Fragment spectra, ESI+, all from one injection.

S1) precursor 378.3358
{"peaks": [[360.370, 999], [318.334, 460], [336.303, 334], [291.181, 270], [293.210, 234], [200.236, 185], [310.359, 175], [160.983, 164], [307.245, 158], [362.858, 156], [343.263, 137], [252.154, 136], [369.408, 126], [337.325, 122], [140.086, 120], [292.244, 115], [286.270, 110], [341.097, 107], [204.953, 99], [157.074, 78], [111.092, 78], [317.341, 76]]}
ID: Best ion formula, uncertain: C22H45NNaO2+. Another ion of the same compound would help confirm this. Some main peaks are unassigned, so the spectrum may be mixed. tR 11.1 min.

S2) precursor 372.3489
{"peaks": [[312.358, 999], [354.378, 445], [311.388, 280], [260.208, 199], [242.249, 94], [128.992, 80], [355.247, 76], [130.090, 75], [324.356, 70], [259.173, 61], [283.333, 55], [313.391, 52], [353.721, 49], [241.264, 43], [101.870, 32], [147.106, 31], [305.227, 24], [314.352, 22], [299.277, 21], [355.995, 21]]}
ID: Ion formula C22H46NO3+; adduct and structure open. A better scan would help confirm this. Some main peaks are unassigned, so the spectrum may be mixed. tR 11.7 min.

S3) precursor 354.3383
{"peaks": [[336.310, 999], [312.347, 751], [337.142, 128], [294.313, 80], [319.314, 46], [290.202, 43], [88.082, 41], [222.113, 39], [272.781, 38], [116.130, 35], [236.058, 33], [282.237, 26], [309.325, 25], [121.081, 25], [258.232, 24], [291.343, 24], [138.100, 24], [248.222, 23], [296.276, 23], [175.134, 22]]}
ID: Best ion formula, uncertain: C22H44NO2+. Some main peaks are unassigned, so the spectrum may be mixed. tR 11.1 min.

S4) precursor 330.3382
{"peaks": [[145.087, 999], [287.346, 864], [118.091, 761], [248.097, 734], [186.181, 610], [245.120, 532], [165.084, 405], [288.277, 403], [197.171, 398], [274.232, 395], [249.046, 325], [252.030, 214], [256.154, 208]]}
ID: Best ion formula, uncertain: C20H44NO2+. Some main peaks are unassigned, so the spectrum may be mixed. tR 11.6 min.

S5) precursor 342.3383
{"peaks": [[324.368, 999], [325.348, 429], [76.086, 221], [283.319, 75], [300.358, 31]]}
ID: Best ion formula, uncertain: C21H44NO2+. Some main peaks are unassigned, so the spectrum may be mixed. tR 11.4 min.

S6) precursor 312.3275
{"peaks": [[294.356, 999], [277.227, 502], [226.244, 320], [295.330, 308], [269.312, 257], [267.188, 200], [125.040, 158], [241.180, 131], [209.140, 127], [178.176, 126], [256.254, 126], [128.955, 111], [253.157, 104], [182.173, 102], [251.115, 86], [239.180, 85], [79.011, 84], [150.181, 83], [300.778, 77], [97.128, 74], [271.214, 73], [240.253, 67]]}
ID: Best ion formula, uncertain: C20H42NO+. A better scan would help confirm this. Some main peaks are unassigned, so the spectrum may be mixed. tR 11.7 min.

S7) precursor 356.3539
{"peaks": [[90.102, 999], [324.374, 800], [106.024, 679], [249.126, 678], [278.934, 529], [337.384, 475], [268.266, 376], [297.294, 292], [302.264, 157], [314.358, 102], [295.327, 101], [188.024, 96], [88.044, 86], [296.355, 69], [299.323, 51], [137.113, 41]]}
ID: Ion formula C22H46NO2+; adduct and structure open. Some main peaks are unassigned, so the spectrum may be mixed. tR 11.5 min.

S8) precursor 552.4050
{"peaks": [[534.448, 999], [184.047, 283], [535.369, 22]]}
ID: Best ion formula, uncertain: C28H59NO7P+. A better scan would help confirm this. Some main peaks are unassigned, so the spectrum may be mixed. tR 11.3 min.

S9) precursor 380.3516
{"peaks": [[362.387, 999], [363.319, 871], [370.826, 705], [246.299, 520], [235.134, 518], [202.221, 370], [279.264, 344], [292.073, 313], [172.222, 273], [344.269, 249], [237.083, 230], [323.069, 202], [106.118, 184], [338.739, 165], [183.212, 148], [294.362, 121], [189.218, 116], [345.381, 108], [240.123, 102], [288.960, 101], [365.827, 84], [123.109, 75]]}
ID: Ion formula C22H47NNaO2+; adduct and structure open. Another ion of the same compound would help confirm this. Some main peaks are unassigned, so the spectrum may be mixed. tR 11.6 min.

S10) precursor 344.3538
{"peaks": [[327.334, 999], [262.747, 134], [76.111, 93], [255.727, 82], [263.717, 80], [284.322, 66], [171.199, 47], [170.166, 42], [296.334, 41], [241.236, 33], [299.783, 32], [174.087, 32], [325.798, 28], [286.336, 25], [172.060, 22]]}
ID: Best ion formula, uncertain: C21H46NO2+. Some main peaks are unassigned, so the spectrum may be mixed. tR 11.5 min.

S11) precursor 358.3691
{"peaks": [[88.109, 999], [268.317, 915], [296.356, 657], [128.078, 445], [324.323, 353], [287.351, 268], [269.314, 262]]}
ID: Best ion formula, uncertain: C22H48NO2+. tR 11.0 min.

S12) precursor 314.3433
{"peaks": [[296.333, 999, "C20H42N+ (loss of H2O)"], [297.298, 237], [239.293, 130], [282.308, 98], [240.864, 77], [279.273, 72], [286.306, 56], [268.284, 42], [110.081, 40], [256.234, 35], [150.133, 33], [195.184, 24], [167.124, 24], [91.985, 23], [251.201, 22]]}
ID: Best ion formula, uncertain: C20H44NO+. (p = 0.85). tR 11.4 min.

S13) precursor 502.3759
{"peaks": [[133.087, 999], [291.233, 693], [165.092, 466, "C10H13O2+"], [359.210, 396], [247.207, 377, "C17H27O+"], [121.065, 368, "C8H9O+"], [209.119, 249], [177.113, 232], [264.271, 142, "C18H34N+"], [485.350, 136, "C27H49O7+ (loss of NH3)"], [271.156, 108, "C14H23O5+"], [436.138, 66], [218.942, 65], [204.146, 63], [340.398, 61], [314.028, 60], [180.192, 60], [115.156, 59], [134.065, 59], [422.002, 58], [147.081, 57, "C10H11O+"], [109.136, 56]]}
ID: Tentatively CCCCCCCCCc1ccc(OCCOCCOCCOCCOCCOCCO)cc1 or a related isomer (C27H48O7, [M+NH4]+). Likely class: Benzene and substituted derivatives. (p = 0.51). tR 11.2 min.
Chance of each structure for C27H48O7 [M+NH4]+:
CCCCCCCCCc1ccc(OCCOCCOCCOCCOCCOCCO)cc1, p=37%
CCCCCCC(C)(C)c1ccc(OCCOCCOCCOCCOCCOCCO)cc1, p=29%
CCC(C)CCC(CC)c1ccc(OCCOCCOCCOCCOCCOCCO)cc1, p=4%
not listed, p=30%

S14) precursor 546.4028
{"peaks": [[133.087, 999], [291.234, 814, "C19H31O2+"], [247.207, 503, "C17H27O+"], [165.092, 433, "C10H13O2+"], [121.065, 354, "C8H9O+"], [177.113, 273], [209.119, 218], [403.238, 187], [529.379, 128], [137.085, 65], [185.940, 59], [507.753, 56], [161.979, 56], [516.203, 55], [147.081, 54, "C10H11O+"], [511.523, 54], [316.024, 54]]}
ID: Tentatively CCCCCCCCCc1ccc(OCCOCCOCCOCCOCCOCCOCCO)cc1 or a related isomer (C29H52O8, [M+NH4]+). (p = 0.51). tR 11.5 min.
Chance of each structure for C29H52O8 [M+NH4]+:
CCCCCCCCCc1ccc(OCCOCCOCCOCCOCCOCCOCCO)cc1, p=21%
CCCCCCC(C)(C)c1ccc(OCCOCCOCCOCCOCCOCCOCCO)cc1, p=17%
not listed, p=62%

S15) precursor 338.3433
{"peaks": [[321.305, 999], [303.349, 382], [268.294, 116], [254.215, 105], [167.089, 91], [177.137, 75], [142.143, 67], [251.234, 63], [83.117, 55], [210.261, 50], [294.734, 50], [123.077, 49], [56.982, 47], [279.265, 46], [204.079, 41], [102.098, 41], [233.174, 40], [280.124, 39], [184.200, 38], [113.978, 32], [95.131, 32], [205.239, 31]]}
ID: Best ion formula, uncertain: C22H44NO+. tR 11.6 min.

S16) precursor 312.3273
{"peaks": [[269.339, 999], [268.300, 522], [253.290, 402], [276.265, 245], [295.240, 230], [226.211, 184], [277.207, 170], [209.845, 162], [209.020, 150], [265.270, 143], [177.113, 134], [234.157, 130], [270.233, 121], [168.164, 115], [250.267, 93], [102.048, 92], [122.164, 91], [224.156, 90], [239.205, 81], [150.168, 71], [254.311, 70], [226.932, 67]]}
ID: Best ion formula, uncertain: C20H42NO+. Some main peaks are unassigned, so the spectrum may be mixed. tR 11.0 min.

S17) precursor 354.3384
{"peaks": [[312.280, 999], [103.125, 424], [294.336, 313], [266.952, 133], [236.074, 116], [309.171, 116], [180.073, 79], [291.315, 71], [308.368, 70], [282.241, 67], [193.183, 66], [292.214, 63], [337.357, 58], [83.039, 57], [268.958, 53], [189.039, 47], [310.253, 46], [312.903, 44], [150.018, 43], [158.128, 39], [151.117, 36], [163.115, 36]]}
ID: Best ion formula, uncertain: C22H44NO2+. A better scan would help confirm this. Some main peaks are unassigned, so the spectrum may be mixed. tR 11.6 min.

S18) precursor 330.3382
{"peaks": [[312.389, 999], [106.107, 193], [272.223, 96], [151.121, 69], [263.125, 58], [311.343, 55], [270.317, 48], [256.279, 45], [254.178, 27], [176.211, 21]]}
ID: Best ion formula, uncertain: C20H44NO2+. Some main peaks are unassigned, so the spectrum may be mixed. tR 11.3 min.

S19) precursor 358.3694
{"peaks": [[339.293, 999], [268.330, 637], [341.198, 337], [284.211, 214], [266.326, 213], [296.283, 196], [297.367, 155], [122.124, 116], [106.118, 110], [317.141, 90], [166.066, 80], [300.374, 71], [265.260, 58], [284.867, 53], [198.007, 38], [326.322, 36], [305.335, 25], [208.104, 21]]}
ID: Best ion formula, uncertain: C22H48NO2+. tR 11.4 min.

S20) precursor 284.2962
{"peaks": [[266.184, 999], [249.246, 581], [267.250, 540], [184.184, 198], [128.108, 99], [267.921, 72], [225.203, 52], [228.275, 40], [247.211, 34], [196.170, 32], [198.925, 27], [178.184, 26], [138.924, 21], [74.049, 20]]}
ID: Best ion formula, uncertain: C18H38NO+. Some main peaks are unassigned, so the spectrum may be mixed. tR 11.6 min.

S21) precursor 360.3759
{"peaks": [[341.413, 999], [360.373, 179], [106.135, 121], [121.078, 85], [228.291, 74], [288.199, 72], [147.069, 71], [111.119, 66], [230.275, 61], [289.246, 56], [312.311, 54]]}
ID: Best ion formula, uncertain: C22H48NO2+. What was isolated is the M+2 isotope of that ion. tR 11.7 min.

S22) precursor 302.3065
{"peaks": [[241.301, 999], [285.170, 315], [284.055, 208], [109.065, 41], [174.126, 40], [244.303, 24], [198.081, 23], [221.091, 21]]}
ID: Ion formula C18H40NO2+; adduct and structure open. Some main peaks are unassigned, so the spectrum may be mixed. tR 11.0 min.

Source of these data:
Organism: Homo sapiens
MS platform: LTQ Orbitrap Velos
Material: cells
Strain: HEK293T
Treatment: empty vector control (PLVX)
Time: 48 h
Project: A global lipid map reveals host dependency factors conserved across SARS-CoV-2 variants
